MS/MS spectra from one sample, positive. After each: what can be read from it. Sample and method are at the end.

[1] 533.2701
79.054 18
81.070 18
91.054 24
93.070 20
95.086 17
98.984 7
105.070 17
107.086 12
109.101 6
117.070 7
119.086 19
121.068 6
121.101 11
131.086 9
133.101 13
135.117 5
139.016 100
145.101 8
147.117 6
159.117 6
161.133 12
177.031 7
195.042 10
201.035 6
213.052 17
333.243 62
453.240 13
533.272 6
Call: Low-mass fragments fit 161.133 C12H17+, 159.117 C12H15+, 147.117 C11H15+, 145.101 C11H13+, 133.101 C10H13+, 131.086 C10H11+, 121.101 C9H13+, 119.086 C9H11+, 117.070 C9H9+, 109.101 C8H13+, 107.086 C8H11+, 105.070 C8H9+, 95.086 C7H11+, 93.070 C7H9+, 91.054 C7H7+, 81.070 C6H9+, 79.054 C6H7+. Commonly read as 91.054 (benzyl or tropylium), though other structures fit. Tentative formulas, best first: C26H46O7PS+ (score 0.10, explains 100%). RT 9.3 min.

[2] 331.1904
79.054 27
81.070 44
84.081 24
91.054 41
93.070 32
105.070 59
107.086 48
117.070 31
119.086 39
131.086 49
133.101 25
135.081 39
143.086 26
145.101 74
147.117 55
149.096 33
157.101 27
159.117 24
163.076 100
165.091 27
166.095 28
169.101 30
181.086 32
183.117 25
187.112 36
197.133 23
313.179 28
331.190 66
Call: Losses from the precursor: H2O to 313.179. Low-mass fragments fit 169.101 C13H13+, 165.091 C10H13O2+, 159.117 C12H15+, 157.101 C12H13+, 149.096 C10H13O+, 147.117 C11H15+, 145.101 C11H13+, 143.086 C11H11+, 135.081 C9H11O+, 133.101 C10H13+, 131.086 C10H11+, 119.086 C9H11+, 117.070 C9H9+, 107.086 C8H11+, 105.070 C8H9+, 93.070 C7H9+, 91.054 C7H7+, 84.081 C5H10N+, 81.070 C6H9+, 79.054 C6H7+. Commonly read as 91.054 (benzyl or tropylium), 84.081 (lysine or pipecolate immonium), though other structures fit. RT 9.3 min.

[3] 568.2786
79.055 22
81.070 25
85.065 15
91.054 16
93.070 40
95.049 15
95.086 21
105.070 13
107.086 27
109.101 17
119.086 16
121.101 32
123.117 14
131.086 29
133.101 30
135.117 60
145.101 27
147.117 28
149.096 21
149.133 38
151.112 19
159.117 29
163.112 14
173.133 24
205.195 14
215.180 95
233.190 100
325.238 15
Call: A weak lead: SQMG 16:3, C25H42O11S, [M+NH4]+. RT 9.4 min.
Peaks:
- 79.055 C6H7+
- 81.070 C6H9+
- 85.065 C5H9O+
- 91.054 C7H7+
- 93.070 C7H9+
- 95.049 C6H7O+
- 95.086 C7H11+
- 105.070 C8H9+
- 107.086 C8H11+
- 109.101 C8H13+
- 119.086 C9H11+
- 121.101 C9H13+
- 123.117 C9H15+
- 131.086 C10H11+
- 133.101 C10H13+
- 135.117 C10H15+
- 145.101 C11H13+
- 147.117 C11H15+
- 149.096 C10H13O+
- 149.133 C11H17+
- 151.112 C10H15O+
- 159.117 C12H15+
- 163.112 C11H15O+
- 173.133 C13H17+
- 205.195 C15H25+
- 215.180 C16H23+
- 233.190 C16H25O+
- 325.238 C19H33O4+

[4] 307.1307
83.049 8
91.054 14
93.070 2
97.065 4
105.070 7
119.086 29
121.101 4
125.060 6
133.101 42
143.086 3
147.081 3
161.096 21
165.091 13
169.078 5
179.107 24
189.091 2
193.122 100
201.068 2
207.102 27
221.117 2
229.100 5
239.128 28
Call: Best ion formula, uncertain: C14H24ClO5+. This ion alone may not settle the call. RT 9.3 min.
Peaks:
- 83.049 C5H7O+
- 91.054 C7H7+
- 97.065 C6H9O+
- 105.070 C8H9+
- 119.086 C9H11+
- 125.060 C7H9O2+
- 133.101 C10H13+
- 161.096 C11H13O+
- 165.091 C10H13O2+
- 169.078 C10H14Cl+
- 179.107 C11H15O2+
- 193.122 C12H17O2+
- 207.102 C12H15O3+
- 229.100 C12H18ClO2+ (C2H6O3 lost)
- 239.128 C13H19O4+ (CH5ClO lost)

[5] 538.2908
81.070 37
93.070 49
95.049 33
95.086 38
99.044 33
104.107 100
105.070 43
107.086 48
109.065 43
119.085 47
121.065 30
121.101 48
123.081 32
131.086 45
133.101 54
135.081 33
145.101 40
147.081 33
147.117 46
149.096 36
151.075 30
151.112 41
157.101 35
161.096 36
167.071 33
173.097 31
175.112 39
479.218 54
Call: A weak lead: LPC 18:4, C26H46NO7P, [M+Na]+. This scan alone may not settle the call. RT 9.4 min.
Peaks:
- 81.070 C6H9+
- 93.070 C7H9+
- 95.049 C6H7O+
- 95.086 C7H11+
- 99.044 C5H7O2+
- 104.107 C5H14NO+
- 105.070 C8H9+
- 107.086 C8H11+
- 109.065 C7H9O+
- 119.085 C9H11+
- 121.065 C8H9O+
- 121.101 C9H13+
- 123.081 C8H11O+
- 131.086 C10H11+
- 133.101 C10H13+
- 135.081 C9H11O+
- 145.101 C11H13+
- 147.081 C10H11O+
- 147.117 C11H15+
- 149.096 C10H13O+
- 151.075 C9H11O2+
- 151.112 C10H15O+
- 157.101 C12H13+
- 161.096 C11H13O+
- 167.071 C9H11O3+
- 173.097 C12H13O+
- 175.112 C12H15O+
- 479.218 C23H37NaO7P+ (C3H9N lost)

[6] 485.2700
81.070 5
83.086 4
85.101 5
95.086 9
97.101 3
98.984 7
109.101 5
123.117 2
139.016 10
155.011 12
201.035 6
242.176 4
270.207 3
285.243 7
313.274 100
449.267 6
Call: Low-mass fragments fit 95.086 C7H11+, 81.070 C6H9+. RT 9.4 min.

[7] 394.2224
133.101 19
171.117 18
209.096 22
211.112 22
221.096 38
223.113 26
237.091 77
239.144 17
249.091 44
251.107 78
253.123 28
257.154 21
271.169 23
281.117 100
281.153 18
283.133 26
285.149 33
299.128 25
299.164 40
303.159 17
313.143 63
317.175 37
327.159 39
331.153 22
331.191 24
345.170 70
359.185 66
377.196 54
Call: Likely formula C21H28O6 ([M+NH4]+, ion C21H32NO6+). RT 9.2 min.
Peaks:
- 133.101 C10H13+
- 171.117 C13H15+
- 209.096 C15H13O+
- 211.112 C15H15O+
- 257.154 C17H21O2+
- 271.169 C18H23O2+
- 281.117 C18H17O3+
- 283.133 C18H19O3+
- 285.149 C18H21O3+
- 299.128 C18H19O4+ (C3H13NO2 lost)
- 299.164 C19H23O3+ (C2H9NO3 lost)
- 303.159 C18H23O4+ (C3H9NO2 lost)
- 313.143 C19H21O4+ (C2H11NO2 lost)
- 317.175 C19H25O4+ (C2H7NO2 lost)
- 327.159 C20H23O4+ (CH9NO2 lost)
- 331.153 C19H23O5+ (C2H9NO lost)
- 331.191 C20H27O4+ (CH5NO2 lost)
- 345.170 C20H25O5+ (CH7NO lost)
- 359.185 C21H27O5+ (H2O + NH3 lost)
- 377.196 C21H29O6+ (NH3 lost)

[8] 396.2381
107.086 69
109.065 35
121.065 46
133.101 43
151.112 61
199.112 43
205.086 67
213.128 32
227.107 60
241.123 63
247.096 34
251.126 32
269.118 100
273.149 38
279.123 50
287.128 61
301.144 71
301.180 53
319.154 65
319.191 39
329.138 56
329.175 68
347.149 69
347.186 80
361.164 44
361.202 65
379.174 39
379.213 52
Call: Best ion formula, uncertain: C21H34NO6+. RT 9.3 min.
Peaks:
- 107.086 C8H11+
- 109.065 C7H9O+
- 121.065 C8H9O+
- 133.101 C10H13+
- 151.112 C10H15O+
- 199.112 C14H15O+
- 205.086 C12H13O3+
- 213.128 C15H17O+
- 279.123 C15H19O5+
- 301.144 C18H21O4+ (C3H13NO2 lost)
- 301.180 C19H25O3+ (C2H9NO3 lost)
- 319.154 C18H23O5+ (C3H11NO lost)
- 319.191 C19H27O4+ (C2H7NO2 lost)
- 329.175 C20H25O4+ (CH9NO2 lost)
- 347.186 C20H27O5+ (CH7NO lost)
- 361.202 C21H29O5+ (H2O + NH3 lost)
- 379.213 C21H31O6+ (NH3 lost)

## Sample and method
Source given for the study: Ocean Environmental Samples
Mass spectrometer: Q Exactive
Method: Q Exactive
Setting: ocean, CCE P2107 cruise
Data set: 220420 CCEP2107JA EnvMetabOrbi
Keywords: Ocean
